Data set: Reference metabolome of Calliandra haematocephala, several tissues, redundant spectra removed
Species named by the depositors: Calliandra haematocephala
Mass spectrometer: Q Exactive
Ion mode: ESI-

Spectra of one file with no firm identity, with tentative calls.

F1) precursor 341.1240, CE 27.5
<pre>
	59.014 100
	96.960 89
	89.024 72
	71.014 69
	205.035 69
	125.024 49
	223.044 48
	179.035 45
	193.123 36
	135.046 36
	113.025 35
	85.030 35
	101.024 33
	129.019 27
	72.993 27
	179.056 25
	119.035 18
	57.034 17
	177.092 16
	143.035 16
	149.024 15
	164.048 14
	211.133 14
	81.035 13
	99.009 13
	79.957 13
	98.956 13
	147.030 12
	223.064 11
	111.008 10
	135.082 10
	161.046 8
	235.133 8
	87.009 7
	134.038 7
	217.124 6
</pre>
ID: Likely formula C16H22O8 ([M-H]-, ion C16H21O8-). Confidence 0.84.

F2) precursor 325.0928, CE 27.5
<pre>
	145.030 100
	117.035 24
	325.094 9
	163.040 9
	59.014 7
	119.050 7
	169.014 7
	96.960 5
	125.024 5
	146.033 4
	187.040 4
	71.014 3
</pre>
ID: Precursor loses C6H12O6 to 145.030. Tentatively O=C(C=Cc1ccc(O)cc1)OC1C(O)OC(CO)C(O)C1O or a related isomer (C15H18O8, [M-H]-). Likely class: Cinnamic acids and derivatives. Confidence 0.52.
Structure candidates for C15H18O8 [M-H]-, most likely first: O=C(C=Cc1ccc(O)cc1)OC1C(O)OC(CO)C(O)C1O (0.22) | O=C(C=Cc1ccc(O)cc1)OC1C(CO)OC(O)C(O)C1O (0.03) | something else (0.75)

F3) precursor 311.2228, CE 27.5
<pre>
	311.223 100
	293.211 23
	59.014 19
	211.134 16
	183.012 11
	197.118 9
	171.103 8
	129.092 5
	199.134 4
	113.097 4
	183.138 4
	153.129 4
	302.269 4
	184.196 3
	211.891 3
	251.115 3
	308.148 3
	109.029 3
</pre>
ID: Assigned ions: 211.134 C12H19O3-, 197.118 C11H17O3-, 171.103 C9H15O3-, 59.014 C2H3O2-. Likely formula C18H32O4 ([M-H]-, ion C18H31O4-). Confidence 0.94.

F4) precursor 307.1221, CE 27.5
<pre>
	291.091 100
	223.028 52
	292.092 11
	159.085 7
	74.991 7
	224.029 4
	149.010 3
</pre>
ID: Ranked ion formulas (unconfirmed): C13H23O6S- 0.66; C16H20ClN2O2- 0.33. The first would be C13H24O6S as [M-H]-. Assuming C13H23O6S-: peaks explained: 291.091 C12H19O6S-, 223.028 C7H11O6S-, 159.085 C8H15OS-, 74.991 C2H3OS-.

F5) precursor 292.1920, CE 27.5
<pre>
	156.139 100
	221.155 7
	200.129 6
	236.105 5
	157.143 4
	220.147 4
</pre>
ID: [M-H]- of C17H27NO3, probably Nonivamide, CCCCCCCCC(=O)NCc1ccc(O)c(OC)c1. Confidence 0.74.
Structure candidates for C17H27NO3 [M-H]-, most likely first: Nonivamide, CCCCCCCCC(=O)NCc1ccc(O)c(OC)c1 (0.74) | Nordihydrocapsaicin, COc1cc(CNC(=O)CCCCCC(C)C)ccc1O (0.16) | something else (0.10)

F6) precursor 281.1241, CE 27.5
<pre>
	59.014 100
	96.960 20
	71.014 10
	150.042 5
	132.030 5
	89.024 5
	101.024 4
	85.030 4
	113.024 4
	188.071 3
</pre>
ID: Likely formula C9H18O6 ([M+CH3COO]-, ion C11H21O8-). Confidence 0.71.
Structure candidates for C9H18O6 [M+CH3COO]-, most likely first: 2-(hydroxymethyl)-6-propan-2-yloxyoxane-3,4,5-triol, CC(C)OC1OC(CO)C(O)C(O)C1O (0.11) | 2,5-bis(hydroxymethyl)-2-propan-2-yloxyoxolane-3,4-diol, CC(C)OC1(CO)OC(CO)C(O)C1O (0.04) | something else (0.85)

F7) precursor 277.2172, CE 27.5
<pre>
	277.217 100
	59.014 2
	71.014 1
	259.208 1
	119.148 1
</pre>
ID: Likely formula C18H30O2 ([M-H]-, ion C18H29O2-). Likely class: Fatty Acyls. Confidence 0.97.

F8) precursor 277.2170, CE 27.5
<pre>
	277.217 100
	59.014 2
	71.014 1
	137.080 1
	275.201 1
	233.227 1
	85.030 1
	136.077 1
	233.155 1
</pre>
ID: Precursor loses CO2 to 233.227. Assigned ions: 233.227 C17H29-, 233.155 C15H21O2-, 85.030 C4H5O2-, 71.014 C3H3O2-, 59.014 C2H3O2-. Tentatively the lipid FA 18:3 (C18H30O2, [M-H]-). Confidence 0.55.

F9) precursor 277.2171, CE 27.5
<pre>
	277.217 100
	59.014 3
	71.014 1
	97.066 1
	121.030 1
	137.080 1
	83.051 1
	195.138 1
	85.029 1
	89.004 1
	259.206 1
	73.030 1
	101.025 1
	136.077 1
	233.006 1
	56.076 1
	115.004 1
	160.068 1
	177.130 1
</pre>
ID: Precursor loses H2O to 259.206. Likely formula C18H30O2 ([M-H]-, ion C18H29O2-). Confidence 0.82.

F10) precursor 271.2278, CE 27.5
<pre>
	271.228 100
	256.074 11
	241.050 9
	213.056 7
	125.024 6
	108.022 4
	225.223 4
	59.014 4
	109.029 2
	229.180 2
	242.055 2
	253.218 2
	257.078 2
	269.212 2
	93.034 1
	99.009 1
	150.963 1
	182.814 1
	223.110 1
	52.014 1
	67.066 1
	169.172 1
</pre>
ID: Precursor loses H2O to 253.218, C3H6 to 229.180, CH2O2 to 225.223. Main product ions: 253.218 C16H29O2-, 225.223 C15H29O-, 59.014 C2H3O2-. Ion formula C16H31O3-; adduct and structure open.

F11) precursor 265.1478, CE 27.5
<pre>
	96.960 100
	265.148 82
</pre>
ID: [M-H]- of C12H26O4S; probably Dodecyl sulfate, CCCCCCCCCCCCOS(=O)(=O)O or a near isomer. Confidence 0.80.
Structure candidates for C12H26O4S [M-H]-, most likely first: Dodecyl sulfate, CCCCCCCCCCCCOS(=O)(=O)O (0.80) | something else (0.20)

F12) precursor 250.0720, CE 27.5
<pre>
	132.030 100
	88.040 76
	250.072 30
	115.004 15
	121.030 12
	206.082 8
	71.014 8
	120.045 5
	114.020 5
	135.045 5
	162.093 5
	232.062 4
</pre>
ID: Precursor loses C5H7NO3 to 121.030. Main product ions: 132.030 C4H6NO4-, 121.030 C7H5O2-, 115.004 C4H3O4-, 88.040 C3H6NO2-. [M-H]- of C12H13NO5, probably Phenylacetylaspartic acid, O=C(O)CC(NC(=O)Cc1ccccc1)C(=O)O. Confidence 0.84.
Structure candidates for C12H13NO5 [M-H]-, most likely first: Phenylacetylaspartic acid, O=C(O)CC(NC(=O)Cc1ccccc1)C(=O)O (0.84) | something else (0.16)

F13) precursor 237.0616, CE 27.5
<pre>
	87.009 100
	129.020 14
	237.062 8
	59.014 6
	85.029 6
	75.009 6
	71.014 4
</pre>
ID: Assigned ions: 129.020 C5H5O4-, 87.009 C3H3O3-, 85.029 C4H5O2-, 75.009 C2H3O3-, 71.014 C3H3O2-, 59.014 C2H3O2-. Tentatively O=C(O)C(=O)CC(O)C(O)C(O)C(O)CO (C8H14O8, [M-H]-). Confidence 0.51.
Structure candidates for C8H14O8 [M-H]-, most likely first: O=C(O)C(=O)CC(O)C(O)C(O)C(O)CO (0.51) | 3-Deoxy-manno-oct-2-ulosonic acid, O=C(O)C1(O)CC(O)C(O)C(C(O)CO)O1 (0.26) | something else (0.23)

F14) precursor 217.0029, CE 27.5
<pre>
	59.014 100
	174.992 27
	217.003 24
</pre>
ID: Precursor loses C2H2O to 174.992. Fragments with one fitting formula: 59.014 C2H3O2-.

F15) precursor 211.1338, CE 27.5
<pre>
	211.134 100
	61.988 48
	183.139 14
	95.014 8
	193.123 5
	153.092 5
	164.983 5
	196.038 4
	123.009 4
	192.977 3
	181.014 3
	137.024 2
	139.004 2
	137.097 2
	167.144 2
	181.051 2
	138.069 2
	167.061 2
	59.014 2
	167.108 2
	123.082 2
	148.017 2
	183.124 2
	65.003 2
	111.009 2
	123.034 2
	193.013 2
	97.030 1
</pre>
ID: Precursor loses H2O to 193.123, CO to 183.139. Assigned ions: 183.139 C11H19O2-, 95.014 C5H3O2-. Ion formula C12H19O3-; adduct and structure open.

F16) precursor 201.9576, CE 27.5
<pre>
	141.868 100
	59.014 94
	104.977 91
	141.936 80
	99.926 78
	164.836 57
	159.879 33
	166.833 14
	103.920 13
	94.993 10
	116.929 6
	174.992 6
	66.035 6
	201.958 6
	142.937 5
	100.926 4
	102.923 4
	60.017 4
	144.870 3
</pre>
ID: Likely inorganic or metal-containing ion. Confidence 0.80.
